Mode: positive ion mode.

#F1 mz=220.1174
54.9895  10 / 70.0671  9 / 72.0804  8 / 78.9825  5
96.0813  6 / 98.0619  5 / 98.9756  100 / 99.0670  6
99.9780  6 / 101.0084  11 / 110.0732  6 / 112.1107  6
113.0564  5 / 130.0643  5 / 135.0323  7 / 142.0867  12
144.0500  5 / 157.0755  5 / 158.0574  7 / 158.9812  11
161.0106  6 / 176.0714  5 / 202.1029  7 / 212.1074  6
Low-mass fragments fit 142.0867 C7H12NO2+, 96.0813 C6H10N+, 72.0804 C4H10N+. No confident formula. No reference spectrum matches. RT 49 s.

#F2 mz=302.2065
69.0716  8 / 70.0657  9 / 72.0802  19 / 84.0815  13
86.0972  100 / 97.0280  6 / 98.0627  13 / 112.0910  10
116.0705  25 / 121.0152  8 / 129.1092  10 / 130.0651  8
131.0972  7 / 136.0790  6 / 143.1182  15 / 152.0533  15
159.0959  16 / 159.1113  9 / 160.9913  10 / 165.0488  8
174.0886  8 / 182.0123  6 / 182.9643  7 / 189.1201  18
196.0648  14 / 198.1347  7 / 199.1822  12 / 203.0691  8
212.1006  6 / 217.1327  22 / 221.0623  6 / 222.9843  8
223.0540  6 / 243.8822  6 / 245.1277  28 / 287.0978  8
Ion C14H28N3O4+, likely [M+H]+ of C14H27N3O4; structure open. This scan alone may not settle the call. RT 80 s.
Structure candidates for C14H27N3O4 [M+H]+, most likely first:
CC(C)CC(N)C(=O)NCC(=O)NC(CC(C)C)C(=O)O 11%
Leu-Gly-Ile, CCC(C)C(NC(=O)CNC(=O)C(N)CC(C)C)C(=O)O 8%
Ile-Gly-Leu, CCC(C)C(N)C(=O)NCC(=O)NC(CC(C)C)C(=O)O 4%
Ile-Gly-Ile, CCC(C)C(N)C(=O)NCC(=O)NC(C(=O)O)C(C)CC 4%
not listed 73%
Fragment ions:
m/z 70.0657 C4H8N+
m/z 72.0802 C4H10N+
m/z 84.0815 C5H10N+
m/z 86.0972 C5H12N+
m/z 97.0280 C5H5O2+
m/z 116.0705 C5H10NO2+
m/z 130.0651 C9H8N+
m/z 143.1182 C7H15N2O+
m/z 217.1327 C13H17N2O+ (loss of CH11NO3)

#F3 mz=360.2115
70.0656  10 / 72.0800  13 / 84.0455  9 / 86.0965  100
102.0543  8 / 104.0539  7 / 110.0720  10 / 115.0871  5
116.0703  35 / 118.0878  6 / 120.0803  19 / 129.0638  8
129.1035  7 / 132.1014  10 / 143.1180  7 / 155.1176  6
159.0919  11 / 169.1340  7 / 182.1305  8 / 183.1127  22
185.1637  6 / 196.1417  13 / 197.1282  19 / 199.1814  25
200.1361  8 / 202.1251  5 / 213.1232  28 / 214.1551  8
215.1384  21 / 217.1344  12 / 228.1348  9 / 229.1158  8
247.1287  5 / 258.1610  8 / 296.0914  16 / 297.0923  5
Ion C16H30N3O6+, likely [M+H]+ of C16H29N3O6; structure open. RT 120 s.
Structure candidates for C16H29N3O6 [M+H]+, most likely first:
Leu-Glu-Val, CC(C)CC(N)C(=O)NC(CCC(=O)O)C(=O)NC(C(=O)O)C(C)C 14%
Ile-Glu-Val, CCC(C)C(N)C(=O)NC(CCC(=O)O)C(=O)NC(C(=O)O)C(C)C 12%
Glu-Ile-Val, CCC(C)C(NC(=O)C(N)CCC(=O)O)C(=O)NC(C(=O)O)C(C)C 7%
Ile-Asp-Ile, CCC(C)C(N)C(=O)NC(CC(=O)O)C(=O)NC(C(=O)O)C(C)CC 6%
Leu-Leu-Asp, CC(C)CC(N)C(=O)NC(CC(C)C)C(=O)NC(CC(=O)O)C(=O)O 4%
not listed 57%
Fragment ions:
m/z 70.0656 C4H8N+
m/z 72.0800 C4H10N+
m/z 86.0965 C5H12N+
m/z 102.0543 C4H8NO2+
m/z 110.0720 C5H8N3+
m/z 115.0871 C5H11N2O+
m/z 116.0703 C5H10NO2+
m/z 120.0803 C8H10N+
m/z 132.1014 C6H14NO2+
m/z 143.1180 C7H15N2O+
m/z 155.1176 C8H15N2O+
m/z 159.0919 C10H11N2+
m/z 169.1340 C9H17N2O+
m/z 183.1127 C9H15N2O2+
m/z 185.1637 C10H21N2O+
m/z 197.1282 C10H17N2O2+
m/z 213.1232 C10H17N2O3+
m/z 214.1551 C10H20N3O2+
m/z 215.1384 C10H19N2O3+
m/z 217.1344 C13H17N2O+
m/z 228.1348 C10H18N3O3+
m/z 247.1287 C10H19N2O5+
m/z 258.1610 C15H20N3O+

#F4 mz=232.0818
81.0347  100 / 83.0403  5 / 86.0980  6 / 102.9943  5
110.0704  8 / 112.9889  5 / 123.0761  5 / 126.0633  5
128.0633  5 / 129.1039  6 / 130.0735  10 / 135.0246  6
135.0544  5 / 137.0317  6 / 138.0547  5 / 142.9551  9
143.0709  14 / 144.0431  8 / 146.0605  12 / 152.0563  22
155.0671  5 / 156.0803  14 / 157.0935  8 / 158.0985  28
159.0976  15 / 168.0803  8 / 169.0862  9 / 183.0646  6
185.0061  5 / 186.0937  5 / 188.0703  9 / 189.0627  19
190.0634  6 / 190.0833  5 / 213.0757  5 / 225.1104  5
Low-mass fragments fit 156.0803 C11H10N+, 143.0709 C7H11O3+, 110.0704 C5H8N3+. No confident formula. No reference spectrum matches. RT 124 s.

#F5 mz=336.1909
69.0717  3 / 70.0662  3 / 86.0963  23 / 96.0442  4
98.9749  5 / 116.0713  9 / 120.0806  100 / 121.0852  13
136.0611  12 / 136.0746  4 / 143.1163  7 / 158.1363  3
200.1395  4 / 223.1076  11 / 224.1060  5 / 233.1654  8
Ion formula probably C17H26N3O4+. RT 134 s.
Structure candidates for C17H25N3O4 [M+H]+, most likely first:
Leu-Phe-Gly, CC(C)CC(N)C(=O)NC(Cc1ccccc1)C(=O)NCC(=O)O 8%
Leu-Gly-Phe, CC(C)CC(N)C(=O)NCC(=O)NC(Cc1ccccc1)C(=O)O 7%
Phe-Ala-Val, CC(NC(=O)C(N)Cc1ccccc1)C(=O)NC(C(=O)O)C(C)C 6%
Gly-Leu-Phe, CC(C)CC(NC(=O)CN)C(=O)NC(Cc1ccccc1)C(=O)O 6%
Ile-Phe-Gly, CCC(C)C(N)C(=O)NC(Cc1ccccc1)C(=O)NCC(=O)O 5%
not listed 68%
Fragment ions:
m/z 86.0963 C5H12N+
m/z 116.0713 C5H10NO2+
m/z 120.0806 C8H10N+
m/z 136.0611 C4H10NO4+
m/z 136.0746 C8H10NO+
m/z 223.1076 C11H15N2O3+
m/z 224.1060 C15H14NO+
m/z 233.1654 C14H21N2O+

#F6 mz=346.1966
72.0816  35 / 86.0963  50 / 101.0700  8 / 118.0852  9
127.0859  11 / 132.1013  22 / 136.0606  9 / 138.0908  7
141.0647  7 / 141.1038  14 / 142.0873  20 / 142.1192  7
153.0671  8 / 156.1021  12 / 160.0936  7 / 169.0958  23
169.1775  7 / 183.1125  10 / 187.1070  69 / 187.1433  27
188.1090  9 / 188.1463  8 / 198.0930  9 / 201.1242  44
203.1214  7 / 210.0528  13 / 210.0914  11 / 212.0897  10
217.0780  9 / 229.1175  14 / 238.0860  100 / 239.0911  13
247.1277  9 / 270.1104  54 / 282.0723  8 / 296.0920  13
Ion C15H28N3O6+, likely [M+H]+ of C15H27N3O6; structure open. RT 136 s.
Fragment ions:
m/z 72.0816 C4H10N+
m/z 86.0963 C5H12N+
m/z 101.0700 C4H9N2O+
m/z 118.0852 C5H12NO2+
m/z 127.0859 C6H11N2O+
m/z 132.1013 C6H14NO2+
m/z 136.0606 C4H10NO4+
m/z 138.0908 C8H12NO+
m/z 141.0647 C6H9N2O2+
m/z 156.1021 C8H14NO2+
m/z 183.1125 C9H15N2O2+
m/z 187.1070 C8H15N2O3+
m/z 187.1433 C9H19N2O2+
m/z 201.1242 C9H17N2O3+
m/z 229.1175 C10H17N2O4+
m/z 247.1277 C10H19N2O5+ (loss of C5H9NO)
m/z 270.1104 C13H18O6+•

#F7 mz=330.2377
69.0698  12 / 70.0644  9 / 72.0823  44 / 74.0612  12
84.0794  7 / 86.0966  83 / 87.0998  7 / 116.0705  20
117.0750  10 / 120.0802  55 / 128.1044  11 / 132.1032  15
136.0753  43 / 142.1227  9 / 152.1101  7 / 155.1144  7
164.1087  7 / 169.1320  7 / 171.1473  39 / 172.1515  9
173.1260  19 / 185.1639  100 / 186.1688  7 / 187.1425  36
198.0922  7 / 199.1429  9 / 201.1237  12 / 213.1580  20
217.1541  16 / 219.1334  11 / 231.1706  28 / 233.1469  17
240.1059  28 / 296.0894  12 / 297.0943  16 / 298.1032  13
Ion C16H32N3O4+, likely [M+H]+ of C16H31N3O4; structure open. RT 137 s.
Structure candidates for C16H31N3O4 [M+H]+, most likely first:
Ile-Val-Val, CCC(C)C(N)C(=O)NC(C(=O)NC(C(=O)O)C(C)C)C(C)C 5%
Leu-Val-Val, CC(C)CC(N)C(=O)NC(C(=O)NC(C(=O)O)C(C)C)C(C)C 5%
Val-Ile-Val, CCC(C)C(NC(=O)C(N)C(C)C)C(=O)NC(C(=O)O)C(C)C 4%
not listed 86%
Fragment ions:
m/z 69.0698 C5H9+
m/z 70.0644 C4H8N+
m/z 86.0966 C5H12N+
m/z 116.0705 C5H10NO2+
m/z 120.0802 C8H10N+
m/z 136.0753 C8H10NO+
m/z 142.1227 C8H16NO+
m/z 185.1639 C10H21N2O+
m/z 199.1429 C10H19N2O2+
m/z 201.1237 C9H17N2O3+
m/z 217.1541 C10H21N2O3+
m/z 219.1334 C9H19N2O4+
m/z 231.1706 C11H23N2O3+ (loss of C5H9NO)

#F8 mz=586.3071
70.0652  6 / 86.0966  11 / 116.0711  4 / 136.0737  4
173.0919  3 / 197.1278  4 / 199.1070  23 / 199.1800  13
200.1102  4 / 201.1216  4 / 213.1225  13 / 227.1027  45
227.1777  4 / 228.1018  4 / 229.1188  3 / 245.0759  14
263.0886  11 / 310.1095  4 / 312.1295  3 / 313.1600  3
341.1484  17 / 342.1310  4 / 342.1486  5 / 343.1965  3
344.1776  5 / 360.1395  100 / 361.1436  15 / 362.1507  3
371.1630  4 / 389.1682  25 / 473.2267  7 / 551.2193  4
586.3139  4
Low-mass fragments fit 86.0966 C5H12N+, 70.0652 C4H8N+. No confident formula. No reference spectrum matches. RT 137 s.

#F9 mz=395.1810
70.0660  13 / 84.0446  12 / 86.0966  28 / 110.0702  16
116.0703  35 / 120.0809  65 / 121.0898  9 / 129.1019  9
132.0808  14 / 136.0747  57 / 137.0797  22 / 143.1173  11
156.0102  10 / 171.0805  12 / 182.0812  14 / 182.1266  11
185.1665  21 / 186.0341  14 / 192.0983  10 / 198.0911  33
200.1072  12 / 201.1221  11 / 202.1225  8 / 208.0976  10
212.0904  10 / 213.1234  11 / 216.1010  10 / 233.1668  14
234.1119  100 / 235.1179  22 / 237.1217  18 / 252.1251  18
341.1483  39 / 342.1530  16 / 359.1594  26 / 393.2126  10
Ion C19H27N2O7+, likely [M+H]+ of C19H26N2O7; structure open. Class: Carboxylic acids and derivatives. RT 141 s.
Fragment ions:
m/z 84.0446 C4H6NO+
m/z 86.0966 C5H12N+
m/z 116.0703 C5H10NO2+
m/z 120.0809 C8H10N+
m/z 129.1019 C6H13N2O+
m/z 132.0808 C9H10N+
m/z 136.0747 C8H10NO+
m/z 143.1173 C7H15N2O+
m/z 171.0805 C12H11O+
m/z 182.0812 C9H12NO3+
m/z 198.0911 C13H12NO+
m/z 200.1072 C13H14NO+
m/z 201.1221 C9H17N2O3+
m/z 202.1225 C13H16NO+
m/z 208.0976 C11H14NO3+
m/z 212.0904 C10H14NO4+
m/z 213.1234 C10H17N2O3+
m/z 216.1010 C13H14NO2+
m/z 234.1119 C13H16NO3+
m/z 252.1251 C16H16N2O+•
m/z 341.1483 C19H21N2O4+ (loss of 3 H2O)
m/z 359.1594 C19H23N2O5+ (loss of 2 H2O)

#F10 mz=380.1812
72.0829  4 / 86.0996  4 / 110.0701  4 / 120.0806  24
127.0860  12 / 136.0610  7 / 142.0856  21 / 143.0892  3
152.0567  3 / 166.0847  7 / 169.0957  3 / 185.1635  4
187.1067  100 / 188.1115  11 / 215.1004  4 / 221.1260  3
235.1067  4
Tentatively Asp-Val-Phe, CC(C)C(NC(=O)C(N)CC(=O)O)C(=O)NC(Cc1ccccc1)C(=O)O or a related isomer (C18H25N3O6, [M+H]+). Class: Polypeptides. RT 157 s.
Structure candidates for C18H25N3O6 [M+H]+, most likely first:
Asp-Val-Phe, CC(C)C(NC(=O)C(N)CC(=O)O)C(=O)NC(Cc1ccccc1)C(=O)O 68%
not listed 32%
Fragment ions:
m/z 120.0806 C8H10N+
m/z 127.0860 C6H11N2O+
m/z 136.0610 C4H10NO4+
m/z 142.0856 C7H12NO2+
m/z 187.1067 C8H15N2O3+

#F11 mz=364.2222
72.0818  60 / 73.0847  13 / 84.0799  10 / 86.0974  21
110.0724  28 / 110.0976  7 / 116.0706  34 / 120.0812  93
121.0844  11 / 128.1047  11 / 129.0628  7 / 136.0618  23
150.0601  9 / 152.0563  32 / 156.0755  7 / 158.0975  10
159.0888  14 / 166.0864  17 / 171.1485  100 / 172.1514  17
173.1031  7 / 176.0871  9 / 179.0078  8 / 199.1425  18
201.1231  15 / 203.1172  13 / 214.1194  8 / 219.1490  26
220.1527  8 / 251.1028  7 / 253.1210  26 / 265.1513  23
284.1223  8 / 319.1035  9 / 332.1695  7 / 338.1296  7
Ion C19H30N3O4+, likely [M+H]+ of C19H29N3O4; structure open. RT 162 s.
Structure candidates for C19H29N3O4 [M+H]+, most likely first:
Val-Val-Phe, CC(C)C(N)C(=O)NC(C(=O)NC(Cc1ccccc1)C(=O)O)C(C)C 22%
Val-Phe-Val, CC(C)C(N)C(=O)NC(Cc1ccccc1)C(=O)NC(C(=O)O)C(C)C 3%
CCC(NC(=O)C(N)CC(C)C)C(=O)NC(Cc1ccccc1)C(=O)O (in silico) 3%
not listed 72%
Fragment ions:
m/z 84.0799 C5H10N+
m/z 116.0706 C5H10NO2+
m/z 120.0812 C8H10N+
m/z 166.0864 C9H12NO2+
m/z 171.1485 C9H19N2O+
m/z 201.1231 C9H17N2O3+
m/z 203.1172 C12H15N2O+
m/z 219.1490 C13H19N2O+
m/z 251.1028 C12H15N2O4+
m/z 253.1210 C17H17O2+

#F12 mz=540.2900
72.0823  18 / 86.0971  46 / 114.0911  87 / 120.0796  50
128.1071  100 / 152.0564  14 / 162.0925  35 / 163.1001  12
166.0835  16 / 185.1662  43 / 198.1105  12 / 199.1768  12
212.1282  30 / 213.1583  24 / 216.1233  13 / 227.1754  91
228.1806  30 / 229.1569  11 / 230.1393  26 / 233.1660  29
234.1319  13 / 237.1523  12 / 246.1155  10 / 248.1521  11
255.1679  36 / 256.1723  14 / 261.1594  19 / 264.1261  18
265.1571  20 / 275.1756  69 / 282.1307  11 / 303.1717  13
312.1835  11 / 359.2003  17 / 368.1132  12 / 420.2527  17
Low-mass fragments fit 128.1071 C7H14NO+, 86.0971 C5H12N+. No confident formula. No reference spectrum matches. RT 218 s.

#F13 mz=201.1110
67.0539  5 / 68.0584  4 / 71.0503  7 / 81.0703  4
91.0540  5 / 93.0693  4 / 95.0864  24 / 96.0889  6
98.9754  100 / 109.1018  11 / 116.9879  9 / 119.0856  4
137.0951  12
Ion formula probably C10H17O4+. The call may need more than this one scan. Some main peaks are unassigned, so the spectrum may be mixed. RT 222 s.

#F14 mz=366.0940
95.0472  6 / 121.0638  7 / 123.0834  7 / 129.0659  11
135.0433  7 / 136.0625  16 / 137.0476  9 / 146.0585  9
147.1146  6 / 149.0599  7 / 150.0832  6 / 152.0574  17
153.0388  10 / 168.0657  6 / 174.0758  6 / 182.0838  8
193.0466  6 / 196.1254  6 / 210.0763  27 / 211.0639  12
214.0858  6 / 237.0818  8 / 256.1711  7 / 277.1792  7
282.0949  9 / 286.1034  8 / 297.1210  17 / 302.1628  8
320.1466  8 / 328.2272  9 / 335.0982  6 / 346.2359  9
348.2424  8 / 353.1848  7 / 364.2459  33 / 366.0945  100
Low-mass fragments fit 168.0657 C8H10NO3+, 129.0659 C5H9N2O2+. No confident formula. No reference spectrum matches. RT 232 s.

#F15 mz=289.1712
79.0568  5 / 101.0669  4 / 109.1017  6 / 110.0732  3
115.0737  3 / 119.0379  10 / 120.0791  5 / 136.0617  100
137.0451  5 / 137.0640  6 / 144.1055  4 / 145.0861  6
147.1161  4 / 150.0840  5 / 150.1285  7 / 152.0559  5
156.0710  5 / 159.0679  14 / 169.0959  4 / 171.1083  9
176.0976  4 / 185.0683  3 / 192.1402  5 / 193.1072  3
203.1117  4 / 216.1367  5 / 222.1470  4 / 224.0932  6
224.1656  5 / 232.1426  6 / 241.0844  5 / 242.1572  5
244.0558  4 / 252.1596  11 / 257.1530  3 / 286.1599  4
Low-mass fragments fit 109.1017 C8H13+. No confident formula. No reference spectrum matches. RT 235 s.

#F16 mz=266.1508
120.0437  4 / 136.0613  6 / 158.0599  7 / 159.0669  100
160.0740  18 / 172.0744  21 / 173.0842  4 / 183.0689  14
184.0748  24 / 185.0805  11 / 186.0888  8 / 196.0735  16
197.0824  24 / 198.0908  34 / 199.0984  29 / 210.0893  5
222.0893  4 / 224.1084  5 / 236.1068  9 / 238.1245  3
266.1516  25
Composition C16H21NNaO+; not identified further. This ion alone may not settle the call. RT 317 s.

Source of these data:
Organism or sample type: Pseudomonas aeruginosa
Instrument: impact
Setting: static 24-well plate, 37 C
Time: 72 h
Strain: PAO1
Medium: Soothill artificial sputum medium
Porcine gastric mucin % w/v: 0.5
Title: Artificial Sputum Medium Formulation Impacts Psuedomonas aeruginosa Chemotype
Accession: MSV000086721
